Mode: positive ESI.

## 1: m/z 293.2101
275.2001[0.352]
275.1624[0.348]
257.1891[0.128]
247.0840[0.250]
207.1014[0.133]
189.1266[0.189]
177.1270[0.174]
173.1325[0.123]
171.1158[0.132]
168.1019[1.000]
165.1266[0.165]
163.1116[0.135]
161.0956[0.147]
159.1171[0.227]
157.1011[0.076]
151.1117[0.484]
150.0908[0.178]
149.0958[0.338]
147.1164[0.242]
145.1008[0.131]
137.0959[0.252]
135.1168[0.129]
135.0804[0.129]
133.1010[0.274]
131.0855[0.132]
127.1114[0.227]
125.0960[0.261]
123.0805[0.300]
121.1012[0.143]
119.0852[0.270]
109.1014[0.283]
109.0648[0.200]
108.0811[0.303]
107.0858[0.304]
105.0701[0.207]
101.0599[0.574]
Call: By mass alone: 173.1325 C13H17+, 163.1116 C11H15O+, 159.1171 C12H15+, 151.1117 C10H15O+, 149.0958 C10H13O+, 147.1164 C11H15+, 145.1008 C11H13+, 137.0959 C9H13O+, 135.1168 C10H15+, 135.0804 C9H11O+, 133.1010 C10H13+, 131.0855 C10H11+, 127.1114 C8H15O+, 125.0960 C8H13O+, 123.0805 C8H11O+, 121.1012 C9H13+, 119.0852 C9H11+, 109.1014 C8H13+, 109.0648 C7H9O+, 107.0858 C8H11+, 105.0701 C8H9+, 101.0599 C5H9O2+. Eluted at 188 s.

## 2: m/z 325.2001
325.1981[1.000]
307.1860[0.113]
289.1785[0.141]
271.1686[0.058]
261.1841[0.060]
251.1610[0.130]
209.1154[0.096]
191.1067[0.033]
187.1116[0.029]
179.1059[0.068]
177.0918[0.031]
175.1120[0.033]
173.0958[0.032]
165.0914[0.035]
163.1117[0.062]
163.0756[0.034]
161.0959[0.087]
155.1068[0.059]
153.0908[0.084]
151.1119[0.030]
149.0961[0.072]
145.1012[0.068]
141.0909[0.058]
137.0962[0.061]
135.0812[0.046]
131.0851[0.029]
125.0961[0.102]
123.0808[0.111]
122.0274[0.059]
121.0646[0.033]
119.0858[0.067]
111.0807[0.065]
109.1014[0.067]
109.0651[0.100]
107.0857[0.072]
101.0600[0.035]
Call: By mass alone: 165.0914 C10H13O2+, 163.1117 C11H15O+, 155.1068 C9H15O2+, 151.1119 C10H15O+, 149.0961 C10H13O+, 145.1012 C11H13+, 141.0909 C8H13O2+, 137.0962 C9H13O+, 131.0851 C10H11+, 125.0961 C8H13O+, 123.0808 C8H11O+, 121.0646 C8H9O+, 119.0858 C9H11+, 111.0807 C7H11O+, 109.1014 C8H13+, 109.0651 C7H9O+, 107.0857 C8H11+, 101.0600 C5H9O2+. Eluted at 190 s.

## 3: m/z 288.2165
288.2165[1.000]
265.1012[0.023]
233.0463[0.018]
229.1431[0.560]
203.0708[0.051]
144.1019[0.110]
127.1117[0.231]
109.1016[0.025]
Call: By mass alone: 144.1019 C7H14NO2+, 127.1117 C8H15O+. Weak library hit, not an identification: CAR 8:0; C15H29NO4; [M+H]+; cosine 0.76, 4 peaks. Eluted at 191 s.

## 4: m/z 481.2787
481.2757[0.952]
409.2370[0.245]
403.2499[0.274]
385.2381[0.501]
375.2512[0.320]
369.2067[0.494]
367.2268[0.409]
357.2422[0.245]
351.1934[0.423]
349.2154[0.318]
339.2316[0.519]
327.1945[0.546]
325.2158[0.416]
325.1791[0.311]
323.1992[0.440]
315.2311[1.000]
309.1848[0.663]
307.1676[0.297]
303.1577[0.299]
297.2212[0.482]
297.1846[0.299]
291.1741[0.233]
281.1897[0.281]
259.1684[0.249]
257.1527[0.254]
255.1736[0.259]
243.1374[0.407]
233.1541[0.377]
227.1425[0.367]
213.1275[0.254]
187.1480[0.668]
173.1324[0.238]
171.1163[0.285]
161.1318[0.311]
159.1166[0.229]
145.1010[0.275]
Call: By mass alone: 173.1324 C13H17+, 171.1163 C13H15+, 161.1318 C12H17+, 159.1166 C12H15+, 145.1010 C11H13+. Eluted at 192 s.

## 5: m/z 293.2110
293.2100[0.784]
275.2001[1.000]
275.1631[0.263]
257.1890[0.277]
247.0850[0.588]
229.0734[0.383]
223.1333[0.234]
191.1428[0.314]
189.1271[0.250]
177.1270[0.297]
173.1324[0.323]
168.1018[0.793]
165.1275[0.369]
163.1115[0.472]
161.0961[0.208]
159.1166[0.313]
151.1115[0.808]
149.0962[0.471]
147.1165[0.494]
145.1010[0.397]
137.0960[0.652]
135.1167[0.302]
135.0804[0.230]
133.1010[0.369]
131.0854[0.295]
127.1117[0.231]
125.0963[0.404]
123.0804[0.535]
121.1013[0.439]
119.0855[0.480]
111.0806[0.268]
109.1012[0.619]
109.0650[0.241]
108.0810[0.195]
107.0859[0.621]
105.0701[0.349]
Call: By mass alone: 173.1324 C13H17+, 165.1275 C11H17O+, 163.1115 C11H15O+, 159.1166 C12H15+, 151.1115 C10H15O+, 149.0962 C10H13O+, 147.1165 C11H15+, 145.1010 C11H13+, 137.0960 C9H13O+, 135.1167 C10H15+, 135.0804 C9H11O+, 133.1010 C10H13+, 131.0854 C10H11+, 127.1117 C8H15O+, 125.0963 C8H13O+, 123.0804 C8H11O+, 121.1013 C9H13+, 119.0855 C9H11+, 111.0806 C7H11O+, 109.1012 C8H13+, 109.0650 C7H9O+, 107.0859 C8H11+, 105.0701 C8H9+. Eluted at 194 s.

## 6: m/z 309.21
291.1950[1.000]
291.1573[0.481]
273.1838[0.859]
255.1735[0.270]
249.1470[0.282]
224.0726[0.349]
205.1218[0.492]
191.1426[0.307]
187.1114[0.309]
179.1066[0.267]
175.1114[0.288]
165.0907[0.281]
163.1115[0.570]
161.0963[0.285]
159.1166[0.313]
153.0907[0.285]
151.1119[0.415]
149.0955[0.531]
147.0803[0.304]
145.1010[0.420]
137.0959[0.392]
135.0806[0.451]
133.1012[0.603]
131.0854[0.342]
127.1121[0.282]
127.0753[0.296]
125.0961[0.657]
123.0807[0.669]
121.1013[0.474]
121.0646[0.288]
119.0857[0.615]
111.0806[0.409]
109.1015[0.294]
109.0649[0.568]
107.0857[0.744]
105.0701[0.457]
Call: By mass alone: 159.1166 C12H15+, 145.1010 C11H13+, 133.1012 C10H13+, 131.0854 C10H11+, 121.1013 C9H13+, 119.0857 C9H11+, 109.1015 C8H13+, 109.0649 C7H9O+, 107.0857 C8H11+, 105.0701 C8H9+. Eluted at 197 s.

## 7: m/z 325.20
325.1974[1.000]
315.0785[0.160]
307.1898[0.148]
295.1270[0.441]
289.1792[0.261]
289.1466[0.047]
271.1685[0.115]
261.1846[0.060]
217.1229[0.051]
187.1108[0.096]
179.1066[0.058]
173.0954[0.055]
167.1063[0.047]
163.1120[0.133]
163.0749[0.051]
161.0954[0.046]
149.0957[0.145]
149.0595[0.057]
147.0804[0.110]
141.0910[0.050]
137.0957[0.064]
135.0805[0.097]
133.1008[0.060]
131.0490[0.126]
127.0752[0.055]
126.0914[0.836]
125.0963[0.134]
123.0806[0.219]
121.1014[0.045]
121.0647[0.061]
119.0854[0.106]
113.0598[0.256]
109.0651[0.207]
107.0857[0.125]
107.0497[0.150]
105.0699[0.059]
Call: By mass alone: 163.1120 C11H15O+, 141.0910 C8H13O2+, 135.0805 C9H11O+, 133.1008 C10H13+, 127.0752 C7H11O2+, 126.0914 C7H12NO+, 125.0963 C8H13O+, 123.0806 C8H11O+, 121.1014 C9H13+, 121.0647 C8H9O+, 119.0854 C9H11+, 113.0598 C6H9O2+, 109.0651 C7H9O+, 107.0857 C8H11+, 107.0497 C7H7O+, 105.0699 C8H9+. Eluted at 198 s.

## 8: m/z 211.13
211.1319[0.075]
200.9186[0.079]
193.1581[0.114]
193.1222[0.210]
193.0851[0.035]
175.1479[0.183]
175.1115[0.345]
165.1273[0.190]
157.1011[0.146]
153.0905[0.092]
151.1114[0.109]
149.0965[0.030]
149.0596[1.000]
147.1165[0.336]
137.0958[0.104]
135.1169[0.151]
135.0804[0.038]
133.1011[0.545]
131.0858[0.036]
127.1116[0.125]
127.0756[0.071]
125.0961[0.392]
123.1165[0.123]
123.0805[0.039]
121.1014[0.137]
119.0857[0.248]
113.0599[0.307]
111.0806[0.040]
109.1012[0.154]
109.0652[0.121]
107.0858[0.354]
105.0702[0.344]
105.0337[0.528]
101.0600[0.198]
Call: By mass alone: 137.0958 C9H13O+, 127.1116 C8H15O+, 101.0600 C5H9O2+. Eluted at 199 s.

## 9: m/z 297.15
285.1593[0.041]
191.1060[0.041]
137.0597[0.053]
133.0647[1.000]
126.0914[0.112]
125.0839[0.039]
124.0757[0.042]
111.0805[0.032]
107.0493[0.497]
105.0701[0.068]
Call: By mass alone: 107.0493 C7H7O+, 105.0701 C8H9+. Eluted at 199 s.

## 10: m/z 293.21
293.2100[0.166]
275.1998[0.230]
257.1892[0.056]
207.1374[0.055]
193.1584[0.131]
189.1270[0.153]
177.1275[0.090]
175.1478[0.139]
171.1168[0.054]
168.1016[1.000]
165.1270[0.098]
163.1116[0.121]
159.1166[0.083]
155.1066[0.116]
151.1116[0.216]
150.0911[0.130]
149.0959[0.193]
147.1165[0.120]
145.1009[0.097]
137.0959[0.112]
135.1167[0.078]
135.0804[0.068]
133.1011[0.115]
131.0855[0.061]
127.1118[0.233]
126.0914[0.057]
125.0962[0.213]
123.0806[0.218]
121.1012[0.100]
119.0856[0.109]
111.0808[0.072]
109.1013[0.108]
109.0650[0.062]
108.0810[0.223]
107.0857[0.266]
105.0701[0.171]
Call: By mass alone: 163.1116 C11H15O+, 159.1166 C12H15+, 155.1066 C9H15O2+, 151.1116 C10H15O+, 149.0959 C10H13O+, 147.1165 C11H15+, 145.1009 C11H13+, 137.0959 C9H13O+, 135.1167 C10H15+, 135.0804 C9H11O+, 133.1011 C10H13+, 131.0855 C10H11+, 127.1118 C8H15O+, 125.0962 C8H13O+, 123.0806 C8H11O+, 121.1012 C9H13+, 119.0856 C9H11+, 111.0808 C7H11O+, 109.1013 C8H13+, 109.0650 C7H9O+, 107.0857 C8H11+, 105.0701 C8H9+. Eluted at 201 s.

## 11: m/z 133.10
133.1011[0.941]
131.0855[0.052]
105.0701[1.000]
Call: By mass alone: 131.0855 C10H11+, 105.0701 C8H9+. Eluted at 203 s.

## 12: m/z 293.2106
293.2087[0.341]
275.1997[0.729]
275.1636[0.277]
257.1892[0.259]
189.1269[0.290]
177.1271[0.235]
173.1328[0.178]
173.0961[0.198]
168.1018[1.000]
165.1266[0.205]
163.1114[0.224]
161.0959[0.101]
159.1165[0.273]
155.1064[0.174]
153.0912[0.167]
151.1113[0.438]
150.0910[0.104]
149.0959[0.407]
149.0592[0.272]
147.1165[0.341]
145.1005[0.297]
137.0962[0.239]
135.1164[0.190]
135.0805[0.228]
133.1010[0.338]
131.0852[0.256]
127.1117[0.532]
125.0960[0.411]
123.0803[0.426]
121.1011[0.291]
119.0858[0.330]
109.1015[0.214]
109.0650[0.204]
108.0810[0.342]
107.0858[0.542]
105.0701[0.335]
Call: By mass alone: 173.1328 C13H17+, 159.1165 C12H15+, 155.1064 C9H15O2+, 153.0912 C9H13O2+, 149.0959 C10H13O+, 147.1165 C11H15+, 145.1005 C11H13+, 137.0962 C9H13O+, 135.1164 C10H15+, 135.0805 C9H11O+, 133.1010 C10H13+, 131.0852 C10H11+, 127.1117 C8H15O+, 125.0960 C8H13O+, 123.0803 C8H11O+, 121.1011 C9H13+, 119.0858 C9H11+, 109.1015 C8H13+, 109.0650 C7H9O+, 107.0858 C8H11+, 105.0701 C8H9+. Eluted at 206 s.

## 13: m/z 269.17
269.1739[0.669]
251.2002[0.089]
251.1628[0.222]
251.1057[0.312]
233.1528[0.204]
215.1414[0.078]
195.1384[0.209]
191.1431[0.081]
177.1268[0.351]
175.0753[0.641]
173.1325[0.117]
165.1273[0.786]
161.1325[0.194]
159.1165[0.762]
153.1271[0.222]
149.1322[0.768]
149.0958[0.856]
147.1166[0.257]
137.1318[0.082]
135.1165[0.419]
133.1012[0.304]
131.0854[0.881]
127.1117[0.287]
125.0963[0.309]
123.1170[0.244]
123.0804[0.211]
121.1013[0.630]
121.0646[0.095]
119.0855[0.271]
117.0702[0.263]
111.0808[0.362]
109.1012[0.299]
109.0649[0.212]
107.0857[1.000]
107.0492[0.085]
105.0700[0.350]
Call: By mass alone: 165.1273 C11H17O+, 161.1325 C12H17+, 133.1012 C10H13+, 127.1117 C8H15O+, 125.0963 C8H13O+, 123.1170 C9H15+, 123.0804 C8H11O+, 121.1013 C9H13+, 121.0646 C8H9O+, 119.0855 C9H11+, 111.0808 C7H11O+, 109.1012 C8H13+, 109.0649 C7H9O+, 107.0857 C8H11+, 107.0492 C7H7O+, 105.0700 C8H9+. Eluted at 208 s.

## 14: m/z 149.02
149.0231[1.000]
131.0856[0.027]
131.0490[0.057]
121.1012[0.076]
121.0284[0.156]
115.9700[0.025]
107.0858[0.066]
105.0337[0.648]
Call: No confident match or formula. Eluted at 209 s.

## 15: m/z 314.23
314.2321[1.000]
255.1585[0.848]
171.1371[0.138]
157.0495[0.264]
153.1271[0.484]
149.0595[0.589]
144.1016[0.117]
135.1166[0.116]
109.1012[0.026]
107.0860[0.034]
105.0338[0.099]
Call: Unknown. Eluted at 214 s.

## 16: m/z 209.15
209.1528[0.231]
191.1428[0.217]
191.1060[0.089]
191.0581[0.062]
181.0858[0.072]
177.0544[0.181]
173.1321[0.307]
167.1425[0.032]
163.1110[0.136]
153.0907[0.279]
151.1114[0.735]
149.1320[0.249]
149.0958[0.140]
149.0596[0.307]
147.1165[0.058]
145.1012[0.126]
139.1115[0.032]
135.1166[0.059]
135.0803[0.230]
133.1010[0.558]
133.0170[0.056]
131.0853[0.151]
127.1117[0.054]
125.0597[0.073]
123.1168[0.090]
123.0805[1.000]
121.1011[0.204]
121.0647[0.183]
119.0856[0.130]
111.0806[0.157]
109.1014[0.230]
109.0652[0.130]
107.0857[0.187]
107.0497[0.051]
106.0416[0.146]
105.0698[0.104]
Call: By mass alone: 149.0958 C10H13O+, 127.1117 C8H15O+. Eluted at 215 s.

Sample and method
The study covers: Homo sapiens, Felis catus
MS platform: qExactive
Study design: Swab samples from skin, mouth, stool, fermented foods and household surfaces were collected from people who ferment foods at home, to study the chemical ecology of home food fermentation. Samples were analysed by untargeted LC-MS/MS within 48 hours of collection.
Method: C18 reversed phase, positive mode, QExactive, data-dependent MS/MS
Extract: 70% methanol swab extract
Title: Fermentation Festival Samples GNPS
